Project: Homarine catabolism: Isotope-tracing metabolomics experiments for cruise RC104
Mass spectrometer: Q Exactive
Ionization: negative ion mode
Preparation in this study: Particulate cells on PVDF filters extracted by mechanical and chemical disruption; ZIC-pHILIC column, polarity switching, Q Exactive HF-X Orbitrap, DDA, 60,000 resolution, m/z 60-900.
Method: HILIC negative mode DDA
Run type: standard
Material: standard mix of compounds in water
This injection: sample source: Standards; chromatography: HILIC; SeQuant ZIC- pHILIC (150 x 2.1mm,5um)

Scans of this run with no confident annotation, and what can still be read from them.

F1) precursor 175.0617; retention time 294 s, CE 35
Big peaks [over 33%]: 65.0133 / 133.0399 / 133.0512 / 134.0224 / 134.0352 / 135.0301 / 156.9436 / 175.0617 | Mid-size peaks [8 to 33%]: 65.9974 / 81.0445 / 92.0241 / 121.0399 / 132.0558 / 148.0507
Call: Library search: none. No confident formula. Precursor loses HCN to 148.0507, C2H2O to 133.0512, HNCO to 132.0558. Fragments with one fitting formula: 81.0445 C4H5N2-.

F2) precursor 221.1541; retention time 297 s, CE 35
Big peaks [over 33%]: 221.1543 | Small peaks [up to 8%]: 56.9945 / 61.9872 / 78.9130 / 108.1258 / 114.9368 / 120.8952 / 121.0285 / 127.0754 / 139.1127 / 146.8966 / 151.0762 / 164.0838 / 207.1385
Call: Composition C14H21O2-; not identified further. May be an in-source fragment.

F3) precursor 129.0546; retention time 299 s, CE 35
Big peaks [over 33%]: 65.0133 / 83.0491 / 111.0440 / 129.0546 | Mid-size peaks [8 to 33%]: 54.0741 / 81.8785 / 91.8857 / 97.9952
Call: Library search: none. No confident formula. Precursor loses H2O to 111.0440, CH2O2 to 83.0491.

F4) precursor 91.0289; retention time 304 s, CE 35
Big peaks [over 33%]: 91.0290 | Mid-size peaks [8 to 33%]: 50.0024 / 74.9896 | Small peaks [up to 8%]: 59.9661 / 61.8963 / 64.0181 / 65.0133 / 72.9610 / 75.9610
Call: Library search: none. No confident formula. Precursor loses HCN to 64.0181. Fragments with one fitting formula: 64.0181 C4H2N-.

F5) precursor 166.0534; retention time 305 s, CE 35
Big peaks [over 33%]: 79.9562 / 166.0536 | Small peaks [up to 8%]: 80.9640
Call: Likely inorganic or metal-containing ion. This scan alone may not settle the call. Confidence 0.78.

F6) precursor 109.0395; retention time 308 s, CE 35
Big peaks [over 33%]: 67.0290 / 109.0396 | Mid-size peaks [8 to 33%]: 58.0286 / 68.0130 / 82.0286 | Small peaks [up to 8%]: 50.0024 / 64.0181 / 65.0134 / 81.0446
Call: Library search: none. No confident formula. Precursor loses HCN to 82.0286, C2H2O to 67.0290. Fragments with one fitting formula: 82.0286 C4H4NO-, 68.0130 C3H2NO-, 67.0290 C3H3N2-.

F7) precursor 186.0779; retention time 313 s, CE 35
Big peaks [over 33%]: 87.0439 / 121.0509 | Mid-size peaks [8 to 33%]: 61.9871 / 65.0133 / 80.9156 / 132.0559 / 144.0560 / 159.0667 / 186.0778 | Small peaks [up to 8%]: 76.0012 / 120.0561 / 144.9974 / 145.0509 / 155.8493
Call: Best ion formula, uncertain: C9H8N5-. This scan alone may not settle the call. Confidence 0.82.
Peaks:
  65.0133 = C3HN2-
  120.0561 = C6H6N3- loss of C3H2N2
  121.0509 = C5H5N4- loss of C4H3N
  132.0559 = C7H6N3- loss of C2H2N2
  144.0560 = C8H6N3- loss of CH2N2
  145.0509 = C7H5N4- loss of C2H3N
  159.0667 = C8H7N4- loss of HCN
  186.0778 = C9H8N5- (precursor)

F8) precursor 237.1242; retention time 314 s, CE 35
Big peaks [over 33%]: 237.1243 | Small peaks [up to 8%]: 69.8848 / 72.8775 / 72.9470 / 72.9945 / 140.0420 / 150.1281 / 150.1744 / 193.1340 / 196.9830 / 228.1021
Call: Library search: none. Candidate ion formulas, none certain: C12H17N2O3- 0.45. Fragments with one fitting formula: 150.1281 C10H16N-.

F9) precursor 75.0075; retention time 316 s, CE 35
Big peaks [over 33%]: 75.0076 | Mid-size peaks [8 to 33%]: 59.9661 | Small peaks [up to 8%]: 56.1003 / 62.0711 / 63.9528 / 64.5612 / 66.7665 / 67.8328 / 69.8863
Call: Likely inorganic or metal-containing ion. Confidence 0.65.

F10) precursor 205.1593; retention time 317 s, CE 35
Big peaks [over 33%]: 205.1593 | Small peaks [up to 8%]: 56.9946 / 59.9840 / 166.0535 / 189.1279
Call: Best ion formula, uncertain: C14H21O-. This scan alone may not settle the call.

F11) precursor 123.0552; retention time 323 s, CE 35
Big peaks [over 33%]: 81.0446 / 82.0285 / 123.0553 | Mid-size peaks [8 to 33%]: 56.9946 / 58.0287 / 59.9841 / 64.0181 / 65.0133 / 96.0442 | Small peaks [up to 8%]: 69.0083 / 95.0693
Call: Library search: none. No confident formula. Precursor loses C2H2O to 81.0446. Fragments with one fitting formula: 82.0285 C4H4NO-, 81.0446 C4H5N2-, 69.0083 C2HN2O-.

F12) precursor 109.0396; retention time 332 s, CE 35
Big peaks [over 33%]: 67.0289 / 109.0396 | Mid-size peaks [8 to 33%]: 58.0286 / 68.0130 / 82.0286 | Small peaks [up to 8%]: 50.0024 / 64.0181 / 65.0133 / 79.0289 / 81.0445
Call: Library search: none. No confident formula. Precursor loses HCN to 82.0286, C2H2O to 67.0289. Fragments with one fitting formula: 82.0286 C4H4NO-, 68.0130 C3H2NO-, 67.0289 C3H3N2-.

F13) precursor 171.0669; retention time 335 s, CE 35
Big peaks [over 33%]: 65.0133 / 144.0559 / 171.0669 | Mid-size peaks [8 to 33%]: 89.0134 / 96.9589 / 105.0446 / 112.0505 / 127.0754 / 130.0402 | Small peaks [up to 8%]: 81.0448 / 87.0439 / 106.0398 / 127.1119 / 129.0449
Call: Best ion formula, uncertain: C9H7N4-. The call may need more than this one scan. Confidence 0.84. The spectrum may be mixed.
Peaks:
  65.0133 = C3HN2-
  105.0446 = C6H5N2- loss of C3H2N2
  106.0398 = C5H4N3- loss of C4H3N
  129.0449 = C8H5N2- loss of CH2N2
  130.0402 = C7H4N3- loss of C2H3N
  144.0559 = C8H6N3- loss of HCN
  171.0669 = C9H7N4- (precursor)

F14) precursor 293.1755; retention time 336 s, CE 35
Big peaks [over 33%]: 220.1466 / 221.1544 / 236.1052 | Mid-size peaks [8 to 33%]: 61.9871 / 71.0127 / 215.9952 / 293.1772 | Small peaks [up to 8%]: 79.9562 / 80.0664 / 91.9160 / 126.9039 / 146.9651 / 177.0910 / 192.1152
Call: Composition C17H25O4-; not identified further. This scan alone may not settle the call.

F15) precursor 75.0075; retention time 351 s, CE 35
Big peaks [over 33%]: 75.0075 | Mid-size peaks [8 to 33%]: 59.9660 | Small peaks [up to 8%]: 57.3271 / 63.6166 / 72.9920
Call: Likely inorganic or metal-containing ion. This scan alone may not settle the call. Confidence 0.77.

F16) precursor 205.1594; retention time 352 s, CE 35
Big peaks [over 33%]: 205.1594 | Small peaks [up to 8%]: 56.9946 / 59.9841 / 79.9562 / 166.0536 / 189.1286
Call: Best ion formula, uncertain: C14H21O-. This scan alone may not settle the call.

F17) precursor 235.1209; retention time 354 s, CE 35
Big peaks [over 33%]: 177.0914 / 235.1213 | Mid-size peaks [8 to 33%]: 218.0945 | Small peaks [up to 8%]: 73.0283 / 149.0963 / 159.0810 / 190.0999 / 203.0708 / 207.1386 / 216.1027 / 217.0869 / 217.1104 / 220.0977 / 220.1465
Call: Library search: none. Candidate ion formulas, none certain: C10H20ClN2O2- 0.21.

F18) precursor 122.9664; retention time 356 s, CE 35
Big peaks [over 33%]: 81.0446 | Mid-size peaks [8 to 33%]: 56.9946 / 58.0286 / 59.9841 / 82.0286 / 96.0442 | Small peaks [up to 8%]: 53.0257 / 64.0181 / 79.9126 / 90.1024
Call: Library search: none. No confident formula.

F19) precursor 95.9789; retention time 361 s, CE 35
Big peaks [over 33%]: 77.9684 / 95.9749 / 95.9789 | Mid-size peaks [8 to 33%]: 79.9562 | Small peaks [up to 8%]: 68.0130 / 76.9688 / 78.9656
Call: Likely inorganic or metal-containing ion. Confidence 0.80.

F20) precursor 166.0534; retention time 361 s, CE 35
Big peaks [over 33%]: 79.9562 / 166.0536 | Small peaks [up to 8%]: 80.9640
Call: Likely inorganic or metal-containing ion. This scan alone may not settle the call. Confidence 0.78.

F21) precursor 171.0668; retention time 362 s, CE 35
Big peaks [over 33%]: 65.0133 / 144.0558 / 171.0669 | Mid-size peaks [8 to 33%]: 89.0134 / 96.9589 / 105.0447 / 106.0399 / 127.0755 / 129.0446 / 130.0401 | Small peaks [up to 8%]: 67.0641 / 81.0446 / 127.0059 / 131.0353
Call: Best ion formula, uncertain: C9H7N4-. The call may need more than this one scan. Confidence 0.84.
Peaks:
  65.0133 = C3HN2-
  105.0447 = C6H5N2- loss of C3H2N2
  106.0399 = C5H4N3- loss of C4H3N
  129.0446 = C8H5N2- loss of CH2N2
  130.0401 = C7H4N3- loss of C2H3N
  144.0558 = C8H6N3- loss of HCN
  171.0669 = C9H7N4- (precursor)

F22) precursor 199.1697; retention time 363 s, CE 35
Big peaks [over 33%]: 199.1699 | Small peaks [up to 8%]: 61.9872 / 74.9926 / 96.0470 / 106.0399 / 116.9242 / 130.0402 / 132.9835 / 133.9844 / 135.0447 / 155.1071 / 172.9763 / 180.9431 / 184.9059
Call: Best ion formula, uncertain: C12H23O2-.

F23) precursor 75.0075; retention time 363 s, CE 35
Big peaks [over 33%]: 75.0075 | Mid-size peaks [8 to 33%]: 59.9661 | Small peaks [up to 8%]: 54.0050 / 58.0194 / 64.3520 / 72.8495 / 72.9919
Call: Likely inorganic or metal-containing ion. This scan alone may not settle the call. Confidence 0.78.

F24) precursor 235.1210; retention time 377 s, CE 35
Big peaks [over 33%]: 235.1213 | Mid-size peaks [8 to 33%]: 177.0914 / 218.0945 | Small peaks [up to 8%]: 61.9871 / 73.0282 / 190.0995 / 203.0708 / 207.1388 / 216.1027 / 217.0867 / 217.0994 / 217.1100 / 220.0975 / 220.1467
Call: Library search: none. Candidate ion formulas, none certain: C9H20N2O3P- 0.09. Fragments with one fitting formula: 73.0282 C3H5O2-.

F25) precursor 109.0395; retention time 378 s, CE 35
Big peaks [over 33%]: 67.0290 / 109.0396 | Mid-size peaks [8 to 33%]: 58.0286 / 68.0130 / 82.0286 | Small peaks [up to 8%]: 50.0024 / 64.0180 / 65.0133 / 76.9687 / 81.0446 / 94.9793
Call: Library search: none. No confident formula. Precursor loses HCN to 82.0286, C2H2O to 67.0290. Fragments with one fitting formula: 82.0286 C4H4NO-, 68.0130 C3H2NO-, 67.0290 C3H3N2-.

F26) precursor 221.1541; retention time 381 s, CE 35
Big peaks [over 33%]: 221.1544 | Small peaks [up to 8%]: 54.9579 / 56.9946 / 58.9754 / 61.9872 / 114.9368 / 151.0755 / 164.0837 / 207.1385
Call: Composition C14H21O2-; not identified further. This scan alone may not settle the call.

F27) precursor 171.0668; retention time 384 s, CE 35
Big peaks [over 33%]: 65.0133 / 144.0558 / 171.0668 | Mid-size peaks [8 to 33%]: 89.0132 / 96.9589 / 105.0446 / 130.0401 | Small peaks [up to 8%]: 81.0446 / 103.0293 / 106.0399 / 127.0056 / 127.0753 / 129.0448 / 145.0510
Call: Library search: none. No confident formula. Precursor loses HCN to 144.0558, CO2 to 127.0753. Fragments with one fitting formula: 81.0446 C4H5N2-.

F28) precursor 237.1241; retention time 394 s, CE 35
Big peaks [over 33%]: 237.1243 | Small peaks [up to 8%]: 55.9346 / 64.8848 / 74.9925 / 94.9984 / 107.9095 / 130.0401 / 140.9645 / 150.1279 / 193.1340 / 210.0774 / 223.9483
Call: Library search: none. Candidate ion formulas, none certain: C12H17N2O3- 0.52. Assuming C12H17N2O3-: fragments: 193.1340 C11H17N2O-, 150.1279 C10H16N-.

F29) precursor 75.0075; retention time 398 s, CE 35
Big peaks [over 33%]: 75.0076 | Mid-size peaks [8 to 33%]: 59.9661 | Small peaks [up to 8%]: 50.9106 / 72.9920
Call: Likely inorganic or metal-containing ion. This scan alone may not settle the call. Confidence 0.78.
